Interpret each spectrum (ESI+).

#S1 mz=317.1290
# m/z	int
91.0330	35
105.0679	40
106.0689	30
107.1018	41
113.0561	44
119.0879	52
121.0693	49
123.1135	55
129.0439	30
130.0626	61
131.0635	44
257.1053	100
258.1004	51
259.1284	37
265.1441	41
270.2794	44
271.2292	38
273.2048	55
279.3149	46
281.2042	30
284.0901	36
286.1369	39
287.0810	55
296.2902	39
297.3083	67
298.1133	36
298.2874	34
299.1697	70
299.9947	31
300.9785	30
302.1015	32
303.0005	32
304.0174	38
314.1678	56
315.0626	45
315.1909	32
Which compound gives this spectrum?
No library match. No formula scored well. Precursor loses C2H4O2 to 257.1053. Fragments with one fitting formula: 129.0439 C8H5N2+. RT 1160 s.

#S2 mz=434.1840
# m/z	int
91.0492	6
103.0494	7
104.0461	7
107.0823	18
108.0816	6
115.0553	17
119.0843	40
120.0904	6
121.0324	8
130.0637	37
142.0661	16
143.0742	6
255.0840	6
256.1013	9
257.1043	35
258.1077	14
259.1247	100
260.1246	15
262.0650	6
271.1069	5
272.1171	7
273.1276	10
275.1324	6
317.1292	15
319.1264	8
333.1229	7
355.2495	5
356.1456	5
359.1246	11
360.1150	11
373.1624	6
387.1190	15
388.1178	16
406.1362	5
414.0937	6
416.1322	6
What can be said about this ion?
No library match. No formula scored well. Fragments with one fitting formula: 119.0843 C9H11+, 103.0494 C3H7N2O2+. RT 1161 s.

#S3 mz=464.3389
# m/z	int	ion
95.0832	2
105.0674	8
107.0936	4
109.1045	4
119.0824	6
130.0664	4
288.9978	2
320.2161	2
321.2576	18	C24H33+ (loss of C3H13NO5)
326.0520	2
339.2628	26
340.2707	6
341.0949	2
393.1212	2
413.3104	2
428.3136	100	C27H42NO3+ (loss of 2 H2O)
429.3130	26
430.1674	2
430.3078	5
431.1051	2
446.3286	4
447.3185	3
448.2516	2
462.2810	3
What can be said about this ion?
Ion formula probably C27H46NO5+. Another ion of the same compound would help confirm this. RT 1171 s.

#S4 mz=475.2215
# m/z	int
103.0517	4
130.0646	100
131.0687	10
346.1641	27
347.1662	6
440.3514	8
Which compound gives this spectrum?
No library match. Ranked ion formulas (unconfirmed): C21H36N2O8P+ (score 0.27, explains 72%). Fragments with one fitting formula: 130.0646 C9H8N+. Commonly read as 130.0646 (indole methylene), though other structures fit. RT 1173 s.

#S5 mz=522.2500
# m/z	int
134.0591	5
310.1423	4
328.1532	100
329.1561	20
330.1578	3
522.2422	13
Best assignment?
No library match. Ranked ion formulas (unconfirmed): C25H41NNaO7S+ (score 0.11, explains 96%). RT 1173 s.

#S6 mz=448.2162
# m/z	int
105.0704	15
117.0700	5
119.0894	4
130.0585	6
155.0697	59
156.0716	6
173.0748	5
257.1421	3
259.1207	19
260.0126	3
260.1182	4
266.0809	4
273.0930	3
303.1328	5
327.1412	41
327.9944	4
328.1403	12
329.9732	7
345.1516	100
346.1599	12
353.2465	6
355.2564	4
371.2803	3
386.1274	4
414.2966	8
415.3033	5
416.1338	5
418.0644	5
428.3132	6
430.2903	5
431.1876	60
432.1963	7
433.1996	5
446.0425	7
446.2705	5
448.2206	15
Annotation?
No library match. No formula scored well. Precursor loses NH3 to 431.1876. Fragments with one fitting formula: 117.0700 C9H9+, 105.0704 C8H9+. RT 1174 s.

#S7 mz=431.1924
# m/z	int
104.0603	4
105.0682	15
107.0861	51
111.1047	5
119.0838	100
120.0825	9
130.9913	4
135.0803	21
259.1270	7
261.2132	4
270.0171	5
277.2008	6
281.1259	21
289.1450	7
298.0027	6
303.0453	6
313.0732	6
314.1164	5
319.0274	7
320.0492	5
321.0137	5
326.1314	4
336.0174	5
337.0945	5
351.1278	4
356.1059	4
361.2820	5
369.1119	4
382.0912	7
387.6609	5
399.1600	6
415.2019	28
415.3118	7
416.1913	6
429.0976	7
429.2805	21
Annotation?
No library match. No formula scored well. Precursor loses C12H20O10 to 107.0861. Fragments with one fitting formula: 135.0803 C9H11O+, 107.0861 C8H11+. RT 1176 s.

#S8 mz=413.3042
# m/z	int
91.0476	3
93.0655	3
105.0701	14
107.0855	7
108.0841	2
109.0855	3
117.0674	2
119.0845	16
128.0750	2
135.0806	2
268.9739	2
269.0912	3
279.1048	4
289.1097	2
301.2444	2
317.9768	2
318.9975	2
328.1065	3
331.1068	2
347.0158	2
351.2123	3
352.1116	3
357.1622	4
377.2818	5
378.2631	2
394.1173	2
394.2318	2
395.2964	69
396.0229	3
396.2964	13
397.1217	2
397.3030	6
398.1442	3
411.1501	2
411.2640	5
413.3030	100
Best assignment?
Ion formula probably C27H41O3+. RT 1177 s.

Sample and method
Organism: Paracoccus homiensis
Acquired on: micrOTOF-Q II
Study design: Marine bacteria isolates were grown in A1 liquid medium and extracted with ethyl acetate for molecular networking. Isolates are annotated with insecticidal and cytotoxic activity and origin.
Preparation in this study: Cultures in A1 liquid medium extracted with ethyl acetate; reverse phase C18 LC-MS on micrOTOF-Q II, electrospray positive mode.
Run details: extract: ethyl acetate; insecticidal activity class: C; material: bacterial culture extract; medium: A1 liquid medium; method: C18 reverse phase, ESI positive, micrOTOF-Q II
Title: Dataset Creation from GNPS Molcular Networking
Keywords: Marine, Bacteria
